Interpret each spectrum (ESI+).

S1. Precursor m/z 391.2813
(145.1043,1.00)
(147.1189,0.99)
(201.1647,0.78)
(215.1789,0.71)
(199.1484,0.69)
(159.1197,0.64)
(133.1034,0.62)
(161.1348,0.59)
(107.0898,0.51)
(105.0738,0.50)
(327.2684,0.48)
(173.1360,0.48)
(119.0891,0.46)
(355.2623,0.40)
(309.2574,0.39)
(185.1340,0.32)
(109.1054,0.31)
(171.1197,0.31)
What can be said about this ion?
The ion is C24H39O4+. This scan alone may not settle the call. Much of the strong signal is not assigned to this ion. RT 5.7 min.

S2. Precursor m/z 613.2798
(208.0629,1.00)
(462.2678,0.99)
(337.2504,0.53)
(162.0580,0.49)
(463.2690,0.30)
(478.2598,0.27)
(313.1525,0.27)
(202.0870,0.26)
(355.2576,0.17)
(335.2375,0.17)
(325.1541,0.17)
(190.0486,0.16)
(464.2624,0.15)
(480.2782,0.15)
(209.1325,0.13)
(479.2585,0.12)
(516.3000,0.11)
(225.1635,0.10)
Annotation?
[M+NH4]+ of C26H45NO10S2; a weak lead is 3-Sulfocholyltaurine, CC(CCC(=O)NCCS(=O)(=O)O)C1CCC2C3C(O)CC4CC(OS(=O)(=O)O)CCC4(C)C3CC(O)C12C or something close to it. Class: Steroids and steroid derivatives. This scan alone may not settle the call. RT 5.7 min.
Annotated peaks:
- 516.3000: C26H46NO7S+ loss of H3NO3S
- 355.2576: C19H35N2O4+
- 325.1541: C19H21N2O3+
- 225.1635: C17H21+
- 208.0629: C7H14NO4S+
- 202.0870: C12H12NO2+
- 162.0580: C6H12NO2S+
Possible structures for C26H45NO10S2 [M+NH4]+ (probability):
- 3-Sulfocholyltaurine, CC(CCC(=O)NCCS(=O)(=O)O)C1CCC2C3C(O)CC4CC(OS(=O)(=O)O)CCC4(C)C3CC(O)C12C: 0.25
- CC(CCC(=O)NCCS(=O)(=O)O)C1CCC2C3C(OS(=O)(=O)O)CC4CC(O)CCC4(C)C3CC(O)C12C: 0.12
- CC(CCC(=O)NCCS(=O)(=O)O)C1CCC2C3C(O)CC4CC(O)CCC4(C)C3CC(OS(=O)(=O)O)C12C (in silico): 0.03
- not listed: 0.60

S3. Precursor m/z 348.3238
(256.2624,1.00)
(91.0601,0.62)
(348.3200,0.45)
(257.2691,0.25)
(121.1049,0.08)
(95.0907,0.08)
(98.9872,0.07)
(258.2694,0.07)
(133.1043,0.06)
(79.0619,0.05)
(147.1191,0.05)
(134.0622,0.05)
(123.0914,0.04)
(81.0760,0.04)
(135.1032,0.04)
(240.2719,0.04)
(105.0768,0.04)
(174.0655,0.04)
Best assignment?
Tentative composition C23H42NO+. This scan alone may not settle the call. RT 5.7 min.
Annotated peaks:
- 256.2624: C16H34NO+ loss of C7H8

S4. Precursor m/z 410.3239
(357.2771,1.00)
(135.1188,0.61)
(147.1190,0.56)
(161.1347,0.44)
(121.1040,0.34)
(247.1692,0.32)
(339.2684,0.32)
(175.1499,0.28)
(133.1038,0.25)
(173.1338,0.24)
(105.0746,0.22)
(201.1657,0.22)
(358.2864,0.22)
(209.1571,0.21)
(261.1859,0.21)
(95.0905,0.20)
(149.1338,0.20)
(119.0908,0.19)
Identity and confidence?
The ion is C24H44NO4+. This scan alone may not settle the call. Much of the strong signal is not assigned to this ion. RT 5.8 min.

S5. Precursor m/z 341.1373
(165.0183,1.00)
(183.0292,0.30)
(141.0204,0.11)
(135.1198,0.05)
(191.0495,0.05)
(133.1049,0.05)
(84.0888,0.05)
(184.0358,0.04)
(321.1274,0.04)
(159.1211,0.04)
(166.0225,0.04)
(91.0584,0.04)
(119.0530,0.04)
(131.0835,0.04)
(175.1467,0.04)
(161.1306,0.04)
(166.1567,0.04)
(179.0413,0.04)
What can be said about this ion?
Likely 8-Prenylnaringenin, CC(C)=CCc1c(O)cc(O)c2c1OC(c1ccc(O)cc1)CC2=O or a close isomer (C20H20O5, [M+H]+). Class: Flavonoids. RT 5.8 min.
Annotated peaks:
- 183.0292: C8H7O5+
- 165.0183: C8H5O4+
Possible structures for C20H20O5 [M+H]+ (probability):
- 8-Prenylnaringenin, CC(C)=CCc1c(O)cc(O)c2c1OC(c1ccc(O)cc1)CC2=O: 0.26
- CC(C)=CCc1c(O)cc2c(c1O)C(=O)CC(c1cccc(O)c1)O2: 0.20
- CC(C)=CCc1c(O)cc2c(c1O)C(=O)CC(c1ccccc1O)O2: 0.07
- Kushenol s, CC(C)=CCc1c(O)cc(O)c2c1OC(c1ccccc1O)CC2=O: 0.05
- CC(C)=CCc1c(O)cc(O)c2c1OC(c1cccc(O)c1)CC2=O (in silico): 0.04
- not listed: 0.38

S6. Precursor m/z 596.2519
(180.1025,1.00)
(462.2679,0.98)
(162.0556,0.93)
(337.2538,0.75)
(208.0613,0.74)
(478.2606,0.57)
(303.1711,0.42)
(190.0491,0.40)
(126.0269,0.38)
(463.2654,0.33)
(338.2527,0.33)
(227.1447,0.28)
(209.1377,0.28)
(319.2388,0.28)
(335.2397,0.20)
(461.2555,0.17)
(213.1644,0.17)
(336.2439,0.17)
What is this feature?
[M+H]+ of C26H45NO10S2; a weak lead is 3-Sulfocholyltaurine, CC(CCC(=O)NCCS(=O)(=O)O)C1CCC2C3C(O)CC4CC(OS(=O)(=O)O)CCC4(C)C3CC(O)C12C or something close to it. RT 5.8 min.
Annotated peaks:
- 461.2555: C23H41O7S+
- 227.1447: C16H19O+
- 213.1644: C16H21+
- 208.0613: C10H10NO4+
- 190.0491: C10H8NO3+
- 180.1025: C10H14NO2+
- 162.0556: C9H8NO2+
Possible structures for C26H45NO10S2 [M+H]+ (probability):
- 3-Sulfocholyltaurine, CC(CCC(=O)NCCS(=O)(=O)O)C1CCC2C3C(O)CC4CC(OS(=O)(=O)O)CCC4(C)C3CC(O)C12C: 0.34
- CC(CCC(=O)NCCS(=O)(=O)O)C1CCC2C3C(OS(=O)(=O)O)CC4CC(O)CCC4(C)C3CC(O)C12C: 0.06
- not listed: 0.60

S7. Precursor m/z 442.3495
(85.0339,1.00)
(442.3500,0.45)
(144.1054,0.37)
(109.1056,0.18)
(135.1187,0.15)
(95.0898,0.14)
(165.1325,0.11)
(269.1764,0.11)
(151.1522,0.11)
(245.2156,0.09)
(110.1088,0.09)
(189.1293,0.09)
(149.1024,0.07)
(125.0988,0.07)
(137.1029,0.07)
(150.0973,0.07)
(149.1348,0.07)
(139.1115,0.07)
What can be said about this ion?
Tentative composition C25H48NO5+. This scan alone may not settle the call. Much of the strong signal is not assigned to this ion. RT 5.9 min.

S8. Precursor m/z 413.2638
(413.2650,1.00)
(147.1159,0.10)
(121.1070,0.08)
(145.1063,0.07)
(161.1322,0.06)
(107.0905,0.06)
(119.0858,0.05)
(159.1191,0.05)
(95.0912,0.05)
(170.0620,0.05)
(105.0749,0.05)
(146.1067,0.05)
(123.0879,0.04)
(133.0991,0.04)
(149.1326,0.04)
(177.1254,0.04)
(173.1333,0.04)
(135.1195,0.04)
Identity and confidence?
Likely formula C24H38O4 ([M+Na]+, ion C24H38NaO4+). RT 5.9 min.

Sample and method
Species: Mus musculus
Acquired on: maXis 4G
Study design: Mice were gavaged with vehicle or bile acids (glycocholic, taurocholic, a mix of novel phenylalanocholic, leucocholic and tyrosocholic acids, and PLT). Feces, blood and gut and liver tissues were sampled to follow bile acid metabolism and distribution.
Extract: methanol-water (7:3)
Treatment: PLT bile acid gavage
Material: feces
Dataset: Bile acids gavage experiment
